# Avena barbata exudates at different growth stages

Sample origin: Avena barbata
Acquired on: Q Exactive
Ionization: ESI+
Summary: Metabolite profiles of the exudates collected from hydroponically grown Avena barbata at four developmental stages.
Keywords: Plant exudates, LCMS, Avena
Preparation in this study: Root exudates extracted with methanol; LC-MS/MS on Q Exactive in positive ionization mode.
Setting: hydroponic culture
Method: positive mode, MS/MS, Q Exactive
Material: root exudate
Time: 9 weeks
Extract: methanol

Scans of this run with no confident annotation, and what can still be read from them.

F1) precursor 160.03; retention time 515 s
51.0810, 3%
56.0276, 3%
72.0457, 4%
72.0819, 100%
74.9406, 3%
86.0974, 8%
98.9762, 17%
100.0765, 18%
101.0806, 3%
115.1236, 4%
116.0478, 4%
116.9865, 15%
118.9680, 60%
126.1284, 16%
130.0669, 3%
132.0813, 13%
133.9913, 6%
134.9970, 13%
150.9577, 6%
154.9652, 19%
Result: Formula: undetermined. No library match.

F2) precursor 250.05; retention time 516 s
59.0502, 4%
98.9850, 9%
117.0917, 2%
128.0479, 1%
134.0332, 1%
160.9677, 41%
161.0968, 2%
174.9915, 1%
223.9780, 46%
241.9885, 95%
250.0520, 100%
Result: Reads as inorganic or metal-containing ion.

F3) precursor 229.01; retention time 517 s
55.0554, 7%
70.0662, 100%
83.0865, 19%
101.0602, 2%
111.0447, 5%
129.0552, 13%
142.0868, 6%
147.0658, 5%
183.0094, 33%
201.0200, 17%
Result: Formula: undetermined. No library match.

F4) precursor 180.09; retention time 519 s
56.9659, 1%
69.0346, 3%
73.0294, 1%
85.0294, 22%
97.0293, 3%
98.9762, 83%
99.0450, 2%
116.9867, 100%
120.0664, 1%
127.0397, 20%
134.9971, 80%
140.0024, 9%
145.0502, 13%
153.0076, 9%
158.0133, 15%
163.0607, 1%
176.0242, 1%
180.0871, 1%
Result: Formula: undetermined. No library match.

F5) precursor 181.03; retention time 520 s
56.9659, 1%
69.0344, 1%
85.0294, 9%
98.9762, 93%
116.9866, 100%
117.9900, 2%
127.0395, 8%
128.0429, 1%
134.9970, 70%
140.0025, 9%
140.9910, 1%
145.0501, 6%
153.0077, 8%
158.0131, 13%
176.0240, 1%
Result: Reads as calcium adduct ion (CaC9H10Na+).

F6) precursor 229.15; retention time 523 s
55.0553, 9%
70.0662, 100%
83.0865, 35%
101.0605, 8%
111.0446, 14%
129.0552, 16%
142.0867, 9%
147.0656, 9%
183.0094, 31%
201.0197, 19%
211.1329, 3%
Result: Low-mass fragments fit 70.0662 C4H8N+. Possible markers: 70.0662 (proline immonium). Formula: undetermined. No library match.

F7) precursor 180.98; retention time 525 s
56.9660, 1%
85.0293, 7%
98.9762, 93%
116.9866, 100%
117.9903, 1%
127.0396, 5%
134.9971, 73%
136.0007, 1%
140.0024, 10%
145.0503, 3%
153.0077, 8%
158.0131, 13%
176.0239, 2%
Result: Reads as calcium adduct ion (CaC4H3N3O3+).

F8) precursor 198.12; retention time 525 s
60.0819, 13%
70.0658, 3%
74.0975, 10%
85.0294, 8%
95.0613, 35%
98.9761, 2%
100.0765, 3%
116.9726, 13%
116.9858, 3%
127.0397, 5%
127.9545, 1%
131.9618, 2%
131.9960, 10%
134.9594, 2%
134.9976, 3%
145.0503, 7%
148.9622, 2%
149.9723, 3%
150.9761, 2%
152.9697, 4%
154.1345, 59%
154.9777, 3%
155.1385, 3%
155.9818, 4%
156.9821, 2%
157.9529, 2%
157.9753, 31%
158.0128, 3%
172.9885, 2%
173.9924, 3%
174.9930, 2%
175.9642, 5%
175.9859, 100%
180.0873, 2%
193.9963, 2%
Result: Formula: undetermined. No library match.

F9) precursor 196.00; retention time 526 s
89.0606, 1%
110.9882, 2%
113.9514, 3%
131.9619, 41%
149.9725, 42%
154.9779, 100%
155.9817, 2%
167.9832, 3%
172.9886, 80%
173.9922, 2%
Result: Reads as inorganic or metal-containing ion.

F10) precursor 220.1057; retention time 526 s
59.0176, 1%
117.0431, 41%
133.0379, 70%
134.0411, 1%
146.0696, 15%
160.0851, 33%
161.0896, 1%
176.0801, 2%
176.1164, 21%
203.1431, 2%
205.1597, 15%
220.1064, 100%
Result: Formula: undetermined. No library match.

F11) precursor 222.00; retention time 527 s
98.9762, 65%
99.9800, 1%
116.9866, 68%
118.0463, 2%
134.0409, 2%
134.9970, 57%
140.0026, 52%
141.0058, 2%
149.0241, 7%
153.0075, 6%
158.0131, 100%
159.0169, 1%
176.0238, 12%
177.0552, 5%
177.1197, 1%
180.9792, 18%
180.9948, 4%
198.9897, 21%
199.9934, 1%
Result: Reads as metal adduct ion.

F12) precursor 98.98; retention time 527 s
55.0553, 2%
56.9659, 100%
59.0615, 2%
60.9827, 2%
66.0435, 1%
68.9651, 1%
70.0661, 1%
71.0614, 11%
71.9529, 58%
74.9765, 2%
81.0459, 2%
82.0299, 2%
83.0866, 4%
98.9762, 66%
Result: Reads as inorganic or metal-containing ion.

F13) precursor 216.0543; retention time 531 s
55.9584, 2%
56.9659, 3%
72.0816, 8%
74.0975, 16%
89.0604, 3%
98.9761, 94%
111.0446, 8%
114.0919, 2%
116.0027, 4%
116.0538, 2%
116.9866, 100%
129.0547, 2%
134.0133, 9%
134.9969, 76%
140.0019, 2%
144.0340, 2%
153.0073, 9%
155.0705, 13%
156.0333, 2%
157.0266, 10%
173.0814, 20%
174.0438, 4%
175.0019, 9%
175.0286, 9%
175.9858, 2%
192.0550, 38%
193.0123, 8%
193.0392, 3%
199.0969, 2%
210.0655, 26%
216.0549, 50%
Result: Reads as calcium adduct ion (CaC7H14NO4+).

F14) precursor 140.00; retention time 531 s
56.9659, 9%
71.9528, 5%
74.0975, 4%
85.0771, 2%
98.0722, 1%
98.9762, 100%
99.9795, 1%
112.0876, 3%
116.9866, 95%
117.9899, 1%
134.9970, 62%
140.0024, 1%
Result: Reads as inorganic or metal-containing ion.

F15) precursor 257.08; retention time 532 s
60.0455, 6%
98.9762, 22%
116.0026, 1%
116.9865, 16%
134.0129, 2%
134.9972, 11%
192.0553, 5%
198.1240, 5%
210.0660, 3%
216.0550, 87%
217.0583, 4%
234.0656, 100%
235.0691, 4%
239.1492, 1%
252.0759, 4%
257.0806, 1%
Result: Reads as metal adduct ion.
